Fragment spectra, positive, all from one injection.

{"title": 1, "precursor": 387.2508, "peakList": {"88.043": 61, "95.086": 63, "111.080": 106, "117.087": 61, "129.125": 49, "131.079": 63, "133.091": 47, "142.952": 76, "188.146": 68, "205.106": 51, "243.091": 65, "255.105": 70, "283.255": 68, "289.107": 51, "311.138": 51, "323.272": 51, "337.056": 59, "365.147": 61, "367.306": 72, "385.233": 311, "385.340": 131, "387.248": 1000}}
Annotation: Ion formula probably C22H36NaO4+. Observed at 358 s.

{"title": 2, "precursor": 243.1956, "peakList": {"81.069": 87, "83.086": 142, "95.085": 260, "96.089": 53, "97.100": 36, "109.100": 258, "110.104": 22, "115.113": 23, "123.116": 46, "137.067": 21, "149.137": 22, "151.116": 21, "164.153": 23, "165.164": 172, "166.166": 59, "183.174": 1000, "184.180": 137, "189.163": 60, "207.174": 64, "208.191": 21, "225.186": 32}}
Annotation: Composition C14H27O3+; not identified further. This scan alone may not settle the call. Estimated probability 0.93. Observed at 359 s.
Peaks:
81.069 = C6H9+
83.086 = C6H11+
95.085 = C7H11+
109.100 = C8H13+
123.116 = C9H15+
183.174 = C12H23O+
189.163 = C14H21+
207.174 = C14H23O+

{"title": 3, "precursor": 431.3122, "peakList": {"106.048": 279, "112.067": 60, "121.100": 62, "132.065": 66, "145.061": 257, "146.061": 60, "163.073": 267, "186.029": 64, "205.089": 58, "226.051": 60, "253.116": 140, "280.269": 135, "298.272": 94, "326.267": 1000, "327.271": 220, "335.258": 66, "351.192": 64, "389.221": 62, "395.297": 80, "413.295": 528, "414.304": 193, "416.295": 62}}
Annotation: Ion formula probably C22H43N2O6+. This scan alone may not settle the call. Estimated probability 0.81. Observed at 359 s.
Peaks:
106.048 = C3H8NO3+
121.100 = C9H13+
132.065 = C5H10NO3+
145.061 = C5H9N2O3+
298.272 = C18H36NO2+
326.267 = C19H36NO3+

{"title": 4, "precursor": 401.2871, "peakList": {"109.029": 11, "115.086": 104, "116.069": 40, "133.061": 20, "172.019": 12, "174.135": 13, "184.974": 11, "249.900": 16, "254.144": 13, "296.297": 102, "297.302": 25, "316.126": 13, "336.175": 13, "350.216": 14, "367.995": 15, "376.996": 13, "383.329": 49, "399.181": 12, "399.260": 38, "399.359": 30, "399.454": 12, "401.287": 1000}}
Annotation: Ion formula probably C20H42NaO6+. This ion alone may not settle the call. Observed at 360 s.

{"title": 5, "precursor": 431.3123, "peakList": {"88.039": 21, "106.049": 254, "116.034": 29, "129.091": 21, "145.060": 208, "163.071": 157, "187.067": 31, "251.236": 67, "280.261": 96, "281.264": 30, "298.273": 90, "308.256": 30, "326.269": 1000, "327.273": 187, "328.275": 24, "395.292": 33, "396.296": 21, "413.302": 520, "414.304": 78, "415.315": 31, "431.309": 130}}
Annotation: Ion formula probably C22H43N2O6+. This scan alone may not settle the call. Observed at 361 s.

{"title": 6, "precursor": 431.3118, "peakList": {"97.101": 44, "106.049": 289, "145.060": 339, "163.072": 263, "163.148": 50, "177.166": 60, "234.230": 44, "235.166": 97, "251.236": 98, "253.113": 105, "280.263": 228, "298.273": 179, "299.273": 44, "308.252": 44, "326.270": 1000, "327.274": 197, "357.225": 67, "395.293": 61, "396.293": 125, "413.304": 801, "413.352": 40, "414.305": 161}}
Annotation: Ion formula probably C22H43N2O6+. This scan alone may not settle the call. Observed at 362 s.

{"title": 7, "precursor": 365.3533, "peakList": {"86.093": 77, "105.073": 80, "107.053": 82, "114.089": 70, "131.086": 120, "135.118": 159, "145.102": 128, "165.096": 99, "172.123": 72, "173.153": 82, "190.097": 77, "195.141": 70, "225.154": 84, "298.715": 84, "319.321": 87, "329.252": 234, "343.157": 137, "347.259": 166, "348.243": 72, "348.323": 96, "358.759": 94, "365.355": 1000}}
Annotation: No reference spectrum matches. No confident formula. Observed at 364 s.

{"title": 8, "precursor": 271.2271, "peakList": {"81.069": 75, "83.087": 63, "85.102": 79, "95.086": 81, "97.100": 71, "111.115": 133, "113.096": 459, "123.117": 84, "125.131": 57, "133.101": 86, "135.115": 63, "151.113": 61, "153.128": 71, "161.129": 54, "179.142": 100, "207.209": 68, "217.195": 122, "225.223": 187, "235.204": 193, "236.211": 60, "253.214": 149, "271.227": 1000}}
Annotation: Composition C16H31O3+; not identified further. This scan alone may not settle the call. Observed at 366 s.

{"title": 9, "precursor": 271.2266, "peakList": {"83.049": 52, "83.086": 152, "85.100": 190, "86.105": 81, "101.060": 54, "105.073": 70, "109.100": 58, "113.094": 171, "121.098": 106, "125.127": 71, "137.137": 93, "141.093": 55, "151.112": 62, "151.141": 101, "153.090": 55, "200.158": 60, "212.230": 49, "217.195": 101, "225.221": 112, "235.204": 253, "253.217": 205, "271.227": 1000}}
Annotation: Composition C16H31O3+; not identified further. Observed at 367 s.

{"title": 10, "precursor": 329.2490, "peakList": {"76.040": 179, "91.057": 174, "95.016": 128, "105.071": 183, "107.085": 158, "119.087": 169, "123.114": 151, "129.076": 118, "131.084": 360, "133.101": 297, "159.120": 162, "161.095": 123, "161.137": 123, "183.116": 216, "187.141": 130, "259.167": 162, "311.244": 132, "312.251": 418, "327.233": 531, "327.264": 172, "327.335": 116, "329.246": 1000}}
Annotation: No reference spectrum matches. No confident formula. Small ions: 107.085 C8H11+. Observed at 367 s.

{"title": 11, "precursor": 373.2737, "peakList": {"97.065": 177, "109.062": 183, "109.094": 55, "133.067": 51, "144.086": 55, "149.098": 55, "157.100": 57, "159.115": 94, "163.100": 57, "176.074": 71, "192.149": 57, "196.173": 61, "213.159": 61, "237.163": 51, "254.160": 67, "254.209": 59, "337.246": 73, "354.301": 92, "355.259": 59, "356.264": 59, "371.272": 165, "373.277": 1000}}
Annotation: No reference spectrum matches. No confident formula. Small ions: 157.100 C12H13+. Observed at 367 s.

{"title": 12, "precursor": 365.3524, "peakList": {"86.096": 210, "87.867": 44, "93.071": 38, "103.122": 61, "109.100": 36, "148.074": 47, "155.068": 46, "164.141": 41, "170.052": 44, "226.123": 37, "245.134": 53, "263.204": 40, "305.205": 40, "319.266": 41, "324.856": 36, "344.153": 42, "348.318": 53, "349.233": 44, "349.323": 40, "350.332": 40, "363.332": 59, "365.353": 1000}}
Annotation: Ion formula probably C23H45N2O+. Observed at 367 s.

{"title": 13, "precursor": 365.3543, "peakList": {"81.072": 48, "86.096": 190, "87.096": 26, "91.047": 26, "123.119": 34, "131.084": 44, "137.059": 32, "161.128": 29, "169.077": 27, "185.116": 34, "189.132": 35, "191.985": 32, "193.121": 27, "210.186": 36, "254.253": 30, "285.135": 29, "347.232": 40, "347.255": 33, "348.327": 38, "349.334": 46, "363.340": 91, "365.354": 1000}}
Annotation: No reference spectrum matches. No confident formula. Neutral losses: NH3 to 348.327. Small ions: 161.128 C7H17N2O2+, 86.096 C5H12N+. Commonly read as 86.096 (leucine or isoleucine immonium), though other structures fit. Observed at 368 s.

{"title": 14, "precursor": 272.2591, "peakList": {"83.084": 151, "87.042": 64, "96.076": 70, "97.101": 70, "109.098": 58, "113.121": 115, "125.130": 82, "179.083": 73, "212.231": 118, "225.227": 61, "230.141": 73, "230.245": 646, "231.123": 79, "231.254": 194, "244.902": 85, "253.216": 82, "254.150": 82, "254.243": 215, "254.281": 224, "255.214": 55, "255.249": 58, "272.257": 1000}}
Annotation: Composition C16H34NO2+; not identified further. This scan alone may not settle the call. Some main peaks are unassigned, so the spectrum may be mixed. Observed at 369 s.

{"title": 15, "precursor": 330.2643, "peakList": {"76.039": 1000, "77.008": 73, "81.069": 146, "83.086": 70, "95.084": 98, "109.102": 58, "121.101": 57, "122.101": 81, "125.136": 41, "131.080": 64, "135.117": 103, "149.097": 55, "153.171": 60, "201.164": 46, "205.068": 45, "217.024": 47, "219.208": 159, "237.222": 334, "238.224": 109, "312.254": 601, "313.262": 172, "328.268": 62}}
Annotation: Ion formula probably C18H36NO4+. This scan alone may not settle the call. Observed at 369 s.

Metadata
Source: Homo sapiens
Acquired on: maXis impact HD
Preparation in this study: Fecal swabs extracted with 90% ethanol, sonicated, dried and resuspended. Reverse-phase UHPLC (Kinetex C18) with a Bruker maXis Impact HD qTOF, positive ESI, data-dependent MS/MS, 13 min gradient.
Material: stool (fecal swab)
Extract: 90% ethanol-water
Method: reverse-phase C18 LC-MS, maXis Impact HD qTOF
Study: American Gut Phase 1 - Metabolomics
Keywords: human, stool, fecal, metabolome
